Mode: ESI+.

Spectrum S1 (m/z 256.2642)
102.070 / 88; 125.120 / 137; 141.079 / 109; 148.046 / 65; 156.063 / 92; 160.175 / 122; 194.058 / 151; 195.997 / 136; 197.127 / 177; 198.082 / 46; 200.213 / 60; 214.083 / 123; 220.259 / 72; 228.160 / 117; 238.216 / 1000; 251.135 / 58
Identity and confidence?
Best ion formula, uncertain: C16H34NO+. A better scan would help confirm this. Much of the strong signal is not assigned to this ion. Observed at 9.0 min.

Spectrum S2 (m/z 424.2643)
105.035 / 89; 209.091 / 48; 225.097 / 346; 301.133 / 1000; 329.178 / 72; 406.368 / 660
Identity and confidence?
Composition C30H34NO+; not identified further. A better scan would help confirm this. Much of the strong signal is not assigned to this ion. Observed at 9.1 min.

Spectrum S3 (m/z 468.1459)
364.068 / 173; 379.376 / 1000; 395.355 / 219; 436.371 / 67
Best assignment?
Best ion formula, uncertain: C22H28Cl2N3O4+. A better scan would help confirm this. Much of the strong signal is not assigned to this ion. Observed at 9.1 min.

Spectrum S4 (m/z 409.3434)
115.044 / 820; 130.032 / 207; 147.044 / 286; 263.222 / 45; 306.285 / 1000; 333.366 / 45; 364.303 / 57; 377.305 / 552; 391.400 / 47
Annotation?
Composition C24H45N2O3+; not identified further. A better scan would help confirm this. Observed at 9.2 min.

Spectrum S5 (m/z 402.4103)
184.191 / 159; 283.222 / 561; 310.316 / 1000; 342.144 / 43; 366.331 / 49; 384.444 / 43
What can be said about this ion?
Composition C28H52N+; not identified further. A better scan would help confirm this. Much of the strong signal is not assigned to this ion. Observed at 9.2 min.

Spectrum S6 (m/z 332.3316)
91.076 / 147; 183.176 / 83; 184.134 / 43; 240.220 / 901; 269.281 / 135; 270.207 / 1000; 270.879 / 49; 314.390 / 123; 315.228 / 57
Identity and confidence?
Best ion formula, uncertain: C23H42N+. Much of the strong signal is not assigned to this ion. Observed at 9.3 min.

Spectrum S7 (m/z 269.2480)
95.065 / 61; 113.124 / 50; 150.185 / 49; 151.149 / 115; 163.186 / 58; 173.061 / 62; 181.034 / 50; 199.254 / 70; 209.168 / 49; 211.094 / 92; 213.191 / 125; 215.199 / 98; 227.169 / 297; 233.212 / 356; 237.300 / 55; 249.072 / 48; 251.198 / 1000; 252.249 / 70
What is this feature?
Best ion formula, uncertain: C17H33O2+. Much of the strong signal is not assigned to this ion. Observed at 9.3 min.

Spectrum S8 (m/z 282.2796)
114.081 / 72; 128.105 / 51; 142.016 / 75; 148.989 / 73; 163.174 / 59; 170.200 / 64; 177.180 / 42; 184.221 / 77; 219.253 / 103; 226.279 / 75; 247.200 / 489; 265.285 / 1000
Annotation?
Best ion formula, uncertain: C18H36NO+. Much of the strong signal is not assigned to this ion. Observed at 9.4 min.

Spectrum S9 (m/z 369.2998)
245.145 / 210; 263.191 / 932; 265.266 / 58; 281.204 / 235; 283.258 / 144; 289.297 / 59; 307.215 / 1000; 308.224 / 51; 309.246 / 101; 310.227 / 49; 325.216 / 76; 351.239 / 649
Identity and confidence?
Composition C22H41O4+; not identified further. A better scan would help confirm this. Much of the strong signal is not assigned to this ion. Observed at 9.4 min.

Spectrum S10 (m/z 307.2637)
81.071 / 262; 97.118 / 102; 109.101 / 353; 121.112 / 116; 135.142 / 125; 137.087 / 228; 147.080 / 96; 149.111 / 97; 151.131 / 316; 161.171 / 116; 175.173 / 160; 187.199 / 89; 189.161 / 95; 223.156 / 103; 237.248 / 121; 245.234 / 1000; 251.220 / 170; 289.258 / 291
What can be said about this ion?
Best ion formula, uncertain: C20H35O2+. Much of the strong signal is not assigned to this ion. Observed at 9.4 min.

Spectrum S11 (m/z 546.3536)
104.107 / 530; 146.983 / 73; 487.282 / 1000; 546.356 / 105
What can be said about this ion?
Likely the lipid LPC 18:0 (C26H54NO7P, [M+Na]+). Estimated probability 0.70. Observed at 9.4 min.
Peak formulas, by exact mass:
- m/z 104.107 C5H14NO+
- m/z 146.983 C2H5NaO4P+
- m/z 487.282 C23H45NaO7P+ (C3H9N lost)
- m/z 546.356 precursor

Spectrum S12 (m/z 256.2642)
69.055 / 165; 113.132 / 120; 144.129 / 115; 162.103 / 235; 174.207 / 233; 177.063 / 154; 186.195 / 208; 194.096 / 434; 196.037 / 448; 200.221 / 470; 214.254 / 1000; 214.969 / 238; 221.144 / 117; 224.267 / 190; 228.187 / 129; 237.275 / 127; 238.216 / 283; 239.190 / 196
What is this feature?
Best ion formula, uncertain: C16H34NO+. Much of the strong signal is not assigned to this ion. Observed at 9.5 min.

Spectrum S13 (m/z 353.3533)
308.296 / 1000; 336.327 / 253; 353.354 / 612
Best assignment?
Likely formula C22H44N2O ([M+H]+, ion C22H45N2O+). Estimated probability 0.98. Observed at 9.5 min.
Peak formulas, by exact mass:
- m/z 308.296 C20H38NO+ (C2H7N lost)
- m/z 336.327 C22H42NO+ (NH3 lost)
- m/z 353.354 precursor
Structure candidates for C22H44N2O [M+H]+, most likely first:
- N-[2-(dimethylamino)ethyl]octadec-9-enamide, CCCCCCCCC=CCCCCCCCC(=O)NCCN(C)C 10%
- none of these 90%

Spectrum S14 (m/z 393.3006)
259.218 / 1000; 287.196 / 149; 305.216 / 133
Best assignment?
Best ion formula, uncertain: C24H41O4+. Much of the strong signal is not assigned to this ion. Observed at 9.6 min.

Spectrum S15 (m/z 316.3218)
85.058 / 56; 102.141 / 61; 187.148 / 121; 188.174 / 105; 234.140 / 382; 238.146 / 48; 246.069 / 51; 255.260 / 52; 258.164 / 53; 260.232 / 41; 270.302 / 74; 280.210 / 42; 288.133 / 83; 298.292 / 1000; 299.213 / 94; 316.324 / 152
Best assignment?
Best ion formula, uncertain: C19H42NO2+. Much of the strong signal is not assigned to this ion. Observed at 9.6 min.

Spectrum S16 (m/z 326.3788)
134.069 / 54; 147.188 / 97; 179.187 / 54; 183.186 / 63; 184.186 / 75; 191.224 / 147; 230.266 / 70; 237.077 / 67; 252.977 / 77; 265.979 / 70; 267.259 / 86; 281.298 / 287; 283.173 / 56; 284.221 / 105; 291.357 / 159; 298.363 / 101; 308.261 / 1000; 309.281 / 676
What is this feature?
Best ion formula, uncertain: C22H48N+. Much of the strong signal is not assigned to this ion. Observed at 9.7 min.

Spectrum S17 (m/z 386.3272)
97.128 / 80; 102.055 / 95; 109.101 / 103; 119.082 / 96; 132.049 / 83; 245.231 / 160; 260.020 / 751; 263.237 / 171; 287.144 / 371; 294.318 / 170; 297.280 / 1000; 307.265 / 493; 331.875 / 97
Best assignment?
Composition C22H44NO4+; not identified further. Observed at 9.7 min.

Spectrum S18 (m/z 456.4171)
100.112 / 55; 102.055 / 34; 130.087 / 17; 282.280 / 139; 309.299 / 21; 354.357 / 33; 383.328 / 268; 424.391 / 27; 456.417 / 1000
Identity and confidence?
Tentative formulas, best first: C26H54N3O3+, score 0.35. Neutral losses: CH4O to 424.391. Low-mass fragments fit 130.087 C6H12NO2+, 102.055 C4H8NO2+, 100.112 C6H14N+. Observed at 9.8 min.

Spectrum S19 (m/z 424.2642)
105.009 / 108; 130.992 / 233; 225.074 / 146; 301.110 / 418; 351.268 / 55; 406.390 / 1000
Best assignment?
Composition C30H34NO+; not identified further. A better scan would help confirm this. Much of the strong signal is not assigned to this ion. Observed at 9.8 min.

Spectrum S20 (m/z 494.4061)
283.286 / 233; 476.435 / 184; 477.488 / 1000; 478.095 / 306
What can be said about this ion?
Best ion formula, uncertain: C26H56NO7+. A better scan would help confirm this. Much of the strong signal is not assigned to this ion. Observed at 9.8 min.

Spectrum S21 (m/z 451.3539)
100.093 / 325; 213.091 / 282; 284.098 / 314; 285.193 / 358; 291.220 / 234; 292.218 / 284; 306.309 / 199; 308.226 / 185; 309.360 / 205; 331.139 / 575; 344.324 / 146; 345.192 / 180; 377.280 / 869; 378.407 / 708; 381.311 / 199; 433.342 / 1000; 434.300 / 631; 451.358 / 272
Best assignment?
Best ion formula, uncertain: C26H47N2O4+. Much of the strong signal is not assigned to this ion. Observed at 9.8 min.

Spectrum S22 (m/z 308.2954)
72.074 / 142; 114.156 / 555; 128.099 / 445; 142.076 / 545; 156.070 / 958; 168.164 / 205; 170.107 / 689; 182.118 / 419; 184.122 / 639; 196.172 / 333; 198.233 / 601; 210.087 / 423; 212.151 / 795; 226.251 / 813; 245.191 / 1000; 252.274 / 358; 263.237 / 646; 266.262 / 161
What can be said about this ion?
Best ion formula, uncertain: C20H38NO+. Much of the strong signal is not assigned to this ion. Observed at 9.9 min.

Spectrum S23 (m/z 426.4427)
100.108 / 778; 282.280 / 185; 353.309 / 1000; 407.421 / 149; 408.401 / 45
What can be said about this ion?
Composition C26H56N3O+; not identified further. A better scan would help confirm this. Much of the strong signal is not assigned to this ion. Observed at 9.9 min.

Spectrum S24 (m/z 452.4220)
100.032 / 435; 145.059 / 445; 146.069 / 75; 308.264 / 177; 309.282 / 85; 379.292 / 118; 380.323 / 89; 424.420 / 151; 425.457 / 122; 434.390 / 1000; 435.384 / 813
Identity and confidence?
Composition C27H54N3O2+; not identified further. A better scan would help confirm this. Observed at 10.0 min.

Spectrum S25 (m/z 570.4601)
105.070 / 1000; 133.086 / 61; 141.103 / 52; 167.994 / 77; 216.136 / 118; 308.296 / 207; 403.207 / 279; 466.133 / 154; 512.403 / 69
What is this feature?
Low-mass fragments fit 141.103 C7H13N2O+, 105.070 C8H9+. Observed at 10.0 min.

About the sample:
Source: Homo sapiens
Acquired on: LTQ Orbitrap Velos
Run details: treatment: SARS-CoV-2 infection (USA-WA1/2020); material: cells; strain: HEK293T-ACE2
Data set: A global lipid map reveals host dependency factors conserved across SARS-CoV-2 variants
